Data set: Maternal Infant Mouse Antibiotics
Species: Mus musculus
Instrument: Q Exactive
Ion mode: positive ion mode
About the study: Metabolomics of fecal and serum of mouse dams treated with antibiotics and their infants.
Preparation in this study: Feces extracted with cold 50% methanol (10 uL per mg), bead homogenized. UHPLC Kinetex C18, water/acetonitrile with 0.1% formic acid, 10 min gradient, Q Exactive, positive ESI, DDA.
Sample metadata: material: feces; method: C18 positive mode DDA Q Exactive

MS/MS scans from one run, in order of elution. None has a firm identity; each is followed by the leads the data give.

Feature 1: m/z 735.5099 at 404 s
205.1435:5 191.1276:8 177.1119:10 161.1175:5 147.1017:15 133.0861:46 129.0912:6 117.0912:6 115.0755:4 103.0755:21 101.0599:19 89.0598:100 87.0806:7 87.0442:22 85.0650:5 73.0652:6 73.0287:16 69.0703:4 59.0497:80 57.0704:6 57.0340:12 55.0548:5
Fragments with one fitting formula: 147.1017 C7H15O3+, 133.0861 C6H13O3+, 129.0912 C7H13O2+, 117.0912 C6H13O2+, 103.0755 C5H11O2+, 101.0599 C5H9O2+, 89.0598 C4H9O2+, 87.0806 C5H11O+, 87.0442 C4H7O2+, 85.0650 C5H9O+, 73.0652 C4H9O+, 73.0287 C3H5O2+, 59.0497 C3H7O+, 57.0704 C4H9+, 57.0340 C3H5O+.

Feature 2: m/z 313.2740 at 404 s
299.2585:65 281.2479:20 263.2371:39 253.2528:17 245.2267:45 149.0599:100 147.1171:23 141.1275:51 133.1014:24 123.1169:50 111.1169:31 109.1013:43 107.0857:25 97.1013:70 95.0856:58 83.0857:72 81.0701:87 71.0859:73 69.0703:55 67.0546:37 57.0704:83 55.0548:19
The ion is C19H37O3+. Class: Fatty Acyls. (p = 1.00).
Peaks: 55.0548 C4H7+; 57.0704 C4H9+; 67.0546 C5H7+; 69.0703 C5H9+; 71.0859 C5H11+; 81.0701 C6H9+; 83.0857 C6H11+; 95.0856 C7H11+; 97.1013 C7H13+; 107.0857 C8H11+; 109.1013 C8H13+; 111.1169 C8H15+; 123.1169 C9H15+ (loss of C10H22O3); 133.1014 C10H13+ (loss of C9H24O3); 141.1275 C9H17O+ (loss of C10H20O2); 147.1171 C11H15+ (loss of C8H22O3); 245.2267 C18H29+ (loss of CH8O3); 253.2528 C17H33O+ (loss of C2H4O2); 263.2371 C18H31O+ (loss of CH6O2); 281.2479 C18H33O2+ (loss of CH4O); 299.2585 C18H35O3+ (loss of CH2)

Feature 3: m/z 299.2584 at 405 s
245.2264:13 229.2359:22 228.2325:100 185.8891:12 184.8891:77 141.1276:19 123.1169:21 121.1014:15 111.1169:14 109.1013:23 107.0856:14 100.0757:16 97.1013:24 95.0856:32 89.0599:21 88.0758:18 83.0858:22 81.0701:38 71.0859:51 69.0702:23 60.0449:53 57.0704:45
Ion C18H35O3+, likely [M+H]+ of C18H34O3; structure open. (p = 0.73).
Structure candidates for C18H34O3 [M+H]+, most likely first: FA 18:1+1O, CCCCCCCCC1OC1CCCCCCCC(=O)O: 0.08; 10-Oxooctadecanoic acid, CCCCCCCCC(=O)CCCCCCCCC(=O)O: 0.07; other: 0.85
Peaks: 57.0704 C4H9+; 69.0702 C5H9+; 71.0859 C5H11+; 81.0701 C6H9+; 83.0858 C6H11+; 95.0856 C7H11+; 97.1013 C7H13+; 107.0856 C8H11+ (loss of C10H24O3); 109.1013 C8H13+ (loss of C10H22O3); 111.1169 C8H15+ (loss of C10H20O3); 123.1169 C9H15+ (loss of C9H20O3); 141.1276 C9H17O+ (loss of C9H18O2); 245.2264 C18H29+ (loss of 3 H2O)
